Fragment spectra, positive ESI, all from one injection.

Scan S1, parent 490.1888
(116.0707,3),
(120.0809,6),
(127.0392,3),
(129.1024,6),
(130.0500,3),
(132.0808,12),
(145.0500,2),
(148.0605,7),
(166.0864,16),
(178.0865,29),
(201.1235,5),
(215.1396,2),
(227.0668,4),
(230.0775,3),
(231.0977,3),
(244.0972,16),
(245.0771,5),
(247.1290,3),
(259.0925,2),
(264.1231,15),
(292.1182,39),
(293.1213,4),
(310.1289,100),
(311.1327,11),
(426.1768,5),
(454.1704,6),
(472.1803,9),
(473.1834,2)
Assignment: Small ions: 148.0605 C5H10NO4+, 132.0808 C9H10N+, 129.1024 C6H13N2O+, 120.0809 C8H10N+. Observed at 0.7 min.

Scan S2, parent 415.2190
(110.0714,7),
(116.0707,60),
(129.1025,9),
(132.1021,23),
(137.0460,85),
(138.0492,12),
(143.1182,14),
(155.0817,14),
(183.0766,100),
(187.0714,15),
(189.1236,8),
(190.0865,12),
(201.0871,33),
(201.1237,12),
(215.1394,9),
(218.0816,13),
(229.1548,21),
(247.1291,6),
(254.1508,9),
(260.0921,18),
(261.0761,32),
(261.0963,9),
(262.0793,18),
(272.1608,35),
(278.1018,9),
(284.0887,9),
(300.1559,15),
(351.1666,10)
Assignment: Best ion formula, uncertain: C18H31N4O7+. Estimated probability 0.57. Observed at 2.0 min.
Assigned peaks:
  110.0714: C5H8N3+
  116.0707: C5H10NO2+
  129.1025: C6H13N2O+
  132.1021: C6H14NO2+
  137.0460: C5H5N4O+
  143.1182: C7H15N2O+
  155.0817: C7H11N2O2+
  183.0766: C8H11N2O3+
  187.0714: C7H11N2O4+
  189.1236: C8H17N2O3+
  190.0865: C11H12NO2+
  201.0871: C8H13N2O4+
  201.1237: C9H17N2O3+
  215.1394: C10H19N2O3+
  218.0816: C12H12NO3+
  229.1548: C11H21N2O3+
  247.1291: C10H19N2O5+
  254.1508: C12H20N3O3+
  261.0963: C11H17O7+
  262.0793: C9H14N2O7+•
  272.1608: C12H22N3O4+
  284.0887: C11H14N3O6+
  300.1559: C13H22N3O5+
  351.1666: C16H23N4O5+ (C2H8O2 lost)

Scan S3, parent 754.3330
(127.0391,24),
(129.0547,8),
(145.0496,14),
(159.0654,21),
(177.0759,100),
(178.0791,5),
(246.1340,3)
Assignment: Likely formula C29H52O21 ([M+NH4]+, ion C29H56NO21+). Estimated probability 0.81. Observed at 2.4 min.
Possible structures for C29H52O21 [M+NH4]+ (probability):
  COC1C(CO)OC(OCC2OC(OC3C(CO)OC(C)C(O)C3O)C(O)C(O)C2OC2OC(CO)C(OC)C(O)C2OCCO)C(O)C1O 43%
  CCOC1C(CO)OC(OC2C(COC3OC(CO)C(OC4OC(CO)C(OCC)C(O)C4O)C(O)C3O)OC(OC)C(O)C2O)C(O)C1O 10%
  COC1OC(CO)C(OC2OC(CO)C(OC3OC(CO)C(OC4OC(CO)C(O)C(OC)C4O)C(OC)C3O)C(OC)C2O)C(OC)C1O (in silico) 5%
  other 42%
Assigned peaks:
  127.0391: C6H7O3+
  129.0547: C6H9O3+
  145.0496: C6H9O4+
  159.0654: C7H11O4+
  177.0759: C7H13O5+

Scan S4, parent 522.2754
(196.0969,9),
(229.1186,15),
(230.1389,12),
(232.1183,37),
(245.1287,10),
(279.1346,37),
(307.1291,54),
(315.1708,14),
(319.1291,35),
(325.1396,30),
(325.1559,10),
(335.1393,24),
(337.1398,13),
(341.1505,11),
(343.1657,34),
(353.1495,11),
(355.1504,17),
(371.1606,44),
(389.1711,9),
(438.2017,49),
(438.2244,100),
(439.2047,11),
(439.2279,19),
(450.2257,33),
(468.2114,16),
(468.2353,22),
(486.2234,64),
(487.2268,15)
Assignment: Unassigned. Observed at 2.6 min.

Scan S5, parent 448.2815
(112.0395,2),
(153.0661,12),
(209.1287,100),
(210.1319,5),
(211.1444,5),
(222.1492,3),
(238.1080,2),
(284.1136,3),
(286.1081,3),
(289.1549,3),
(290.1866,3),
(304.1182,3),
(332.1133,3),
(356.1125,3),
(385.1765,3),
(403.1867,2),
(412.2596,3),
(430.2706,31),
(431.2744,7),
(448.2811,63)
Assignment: Neutral losses: H2O to 430.2706. Small ions: 153.0661 C7H9N2O2+. Formula candidates: C24H38N3O5+ 0.44. Observed at 3.7 min.

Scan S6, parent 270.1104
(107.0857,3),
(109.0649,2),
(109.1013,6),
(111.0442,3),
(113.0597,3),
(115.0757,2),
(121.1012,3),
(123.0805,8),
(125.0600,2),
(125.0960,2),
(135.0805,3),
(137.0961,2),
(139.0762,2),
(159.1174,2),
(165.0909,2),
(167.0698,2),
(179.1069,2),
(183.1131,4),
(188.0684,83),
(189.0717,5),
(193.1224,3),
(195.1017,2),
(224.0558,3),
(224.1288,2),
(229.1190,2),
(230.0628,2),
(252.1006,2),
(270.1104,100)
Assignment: Likely formula C14H17NO3 ([M+Na]+, ion C14H17NNaO3+). Estimated probability 0.90. Observed at 4.3 min.
Possible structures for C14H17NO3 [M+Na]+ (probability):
  2-(3-methylbut-2-enoylamino)-3-phenylpropanoic acid, CC(C)=CC(=O)NC(Cc1ccccc1)C(=O)O 33%
  2-(pent-2-enoylamino)-3-phenylpropanoic acid, CCC=CC(=O)NC(Cc1ccccc1)C(=O)O (in silico) 6%
  other 61%
Assigned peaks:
  109.1013: C8H13+
  123.0805: C8H11O+
  188.0684: C9H11NNaO2+ (C5H6O lost)
  270.1104: C14H17NNaO3+ precursor

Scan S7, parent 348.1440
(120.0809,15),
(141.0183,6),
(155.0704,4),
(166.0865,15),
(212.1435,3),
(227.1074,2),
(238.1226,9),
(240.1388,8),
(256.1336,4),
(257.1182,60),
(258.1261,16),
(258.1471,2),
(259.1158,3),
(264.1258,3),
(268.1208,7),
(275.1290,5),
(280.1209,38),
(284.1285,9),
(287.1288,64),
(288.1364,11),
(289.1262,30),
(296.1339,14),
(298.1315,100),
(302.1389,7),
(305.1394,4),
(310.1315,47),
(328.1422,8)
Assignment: Likely formula C18H21NO6 ([M+H]+, ion C18H22NO6+). Observed at 5.7 min.

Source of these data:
Organism or sample type: Streptomyces sp. BK340
Instrument: Q Exactive
Extract: methanol-water (1:1)
Medium: R2A
Method: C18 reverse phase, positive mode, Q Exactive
Material: culture supernatant
Strain: Streptomyces sp. BK340
Title: Populus trees 153 microbial isolates
